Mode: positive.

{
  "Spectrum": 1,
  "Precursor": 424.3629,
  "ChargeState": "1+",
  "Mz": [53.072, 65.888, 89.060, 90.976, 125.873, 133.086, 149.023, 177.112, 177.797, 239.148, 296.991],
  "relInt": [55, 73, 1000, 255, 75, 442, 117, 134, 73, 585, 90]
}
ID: Likely Laureth-5, CCCCCCCCCCCCOCCOCCOCCOCCOCCO or a close isomer (C22H46O6, [M+NH4]+). tR 396 s.
Peaks:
239.148: C10H23O6+ (loss of C12H27N)
Candidates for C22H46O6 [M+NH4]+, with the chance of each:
Laureth-5, CCCCCCCCCCCCOCCOCCOCCOCCOCCO (0.47)
CCCCCCCCCCC(C)OCCOCCOCCOCCOCCO (0.17)
CCCCCCCCCC(CC)OCCOCCOCCOCCOCCO (0.09)
CCCCCCCC(CCCC)OCCOCCOCCOCCOCCO (0.04)
none of these (0.23)

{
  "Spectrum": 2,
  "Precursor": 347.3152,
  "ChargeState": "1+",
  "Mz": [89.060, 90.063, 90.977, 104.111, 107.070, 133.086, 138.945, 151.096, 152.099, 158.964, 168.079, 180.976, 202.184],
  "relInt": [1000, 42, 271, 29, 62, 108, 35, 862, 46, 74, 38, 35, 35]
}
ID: Likely 2-[2-(2-tetradecoxyethoxy)ethoxy]ethanol, CCCCCCCCCCCCCCOCCOCCOCCO or a close isomer (C20H42O4, [M+H]+). Class: Organooxygen compounds. tR 397 s.
Peaks:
107.070: C4H11O3+
151.096: C6H15O4+ (loss of C14H28)
Candidates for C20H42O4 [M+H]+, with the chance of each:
2-[2-(2-tetradecoxyethoxy)ethoxy]ethanol, CCCCCCCCCCCCCCOCCOCCOCCO (0.74)
none of these (0.26)

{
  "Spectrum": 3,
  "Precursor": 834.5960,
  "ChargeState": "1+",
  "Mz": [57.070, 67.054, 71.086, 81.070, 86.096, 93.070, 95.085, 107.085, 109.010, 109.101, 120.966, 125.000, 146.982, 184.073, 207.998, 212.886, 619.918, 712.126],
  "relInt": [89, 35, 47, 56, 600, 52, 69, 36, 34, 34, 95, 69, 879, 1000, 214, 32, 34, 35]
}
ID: Tentative composition C46H86NNaO8P+. Class: Glycerophospholipids. A better scan would help confirm this. tR 397 s.
Peaks:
57.070: C4H9+
71.086: C5H11+
81.070: C6H9+
86.096: C5H12N+
93.070: C7H9+
95.085: C7H11+
146.982: C2H5NaO4P+
207.998: C3H8NNaO6P+

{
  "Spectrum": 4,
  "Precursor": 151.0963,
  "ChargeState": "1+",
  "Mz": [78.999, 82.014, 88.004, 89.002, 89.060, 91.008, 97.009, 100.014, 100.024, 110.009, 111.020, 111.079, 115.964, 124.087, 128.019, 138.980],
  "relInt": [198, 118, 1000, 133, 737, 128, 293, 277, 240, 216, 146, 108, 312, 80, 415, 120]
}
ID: Ion C6H15O4+, likely [M+H]+ of C6H14O4; structure open. Much of the strong signal is not assigned to this ion. tR 397 s.

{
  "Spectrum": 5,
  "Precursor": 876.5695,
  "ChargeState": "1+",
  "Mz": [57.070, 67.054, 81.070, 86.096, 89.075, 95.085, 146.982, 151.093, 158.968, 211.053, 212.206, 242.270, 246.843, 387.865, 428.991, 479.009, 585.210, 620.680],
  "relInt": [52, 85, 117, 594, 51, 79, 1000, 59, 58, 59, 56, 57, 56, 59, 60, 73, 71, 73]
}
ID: Tentative composition C47H84NNaO10P+. This ion alone may not settle the call. tR 398 s.
Peaks:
57.070: C4H9+
67.054: C5H7+
81.070: C6H9+
86.096: C5H12N+
95.085: C7H11+
146.982: C2H5NaO4P+
211.053: C10H12O3P+

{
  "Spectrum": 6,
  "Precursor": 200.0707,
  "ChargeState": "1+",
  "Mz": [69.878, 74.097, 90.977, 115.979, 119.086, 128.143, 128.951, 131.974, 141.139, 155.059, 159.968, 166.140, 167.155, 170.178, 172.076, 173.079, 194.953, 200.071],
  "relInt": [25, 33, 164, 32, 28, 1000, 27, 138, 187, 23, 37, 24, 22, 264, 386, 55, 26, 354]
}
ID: Losses from the precursor: CO to 172.076. Formula: undetermined. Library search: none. tR 399 s.

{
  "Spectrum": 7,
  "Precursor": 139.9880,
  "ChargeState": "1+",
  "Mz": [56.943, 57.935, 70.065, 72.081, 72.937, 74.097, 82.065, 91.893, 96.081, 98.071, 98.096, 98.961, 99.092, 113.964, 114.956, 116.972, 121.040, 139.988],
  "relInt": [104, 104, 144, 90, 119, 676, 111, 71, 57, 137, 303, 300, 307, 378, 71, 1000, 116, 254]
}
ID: Likely inorganic or metal-containing ion. A better scan would help confirm this. tR 402 s.

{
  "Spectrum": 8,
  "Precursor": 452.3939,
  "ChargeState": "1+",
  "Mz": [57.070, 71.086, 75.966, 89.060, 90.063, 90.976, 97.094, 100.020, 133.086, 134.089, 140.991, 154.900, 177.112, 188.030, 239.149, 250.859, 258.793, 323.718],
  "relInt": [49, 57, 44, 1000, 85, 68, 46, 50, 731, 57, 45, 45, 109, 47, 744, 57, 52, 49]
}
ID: Likely CCCCCCCCCCCCCCOCCOCCOCCOCCOCCO or a close isomer (C24H50O6, [M+NH4]+). Class: Organooxygen compounds. tR 403 s.
Peaks:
57.070: C4H9+
71.086: C5H11+
239.149: C10H23O6+
Candidates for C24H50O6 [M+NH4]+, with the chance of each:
CCCCCCCCCCCCCCOCCOCCOCCOCCOCCO (0.72)
none of these (0.28)

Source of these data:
MS platform: Q Exactive
Sample: run type: blank
Title: Mice GI lumen contents
MassIVE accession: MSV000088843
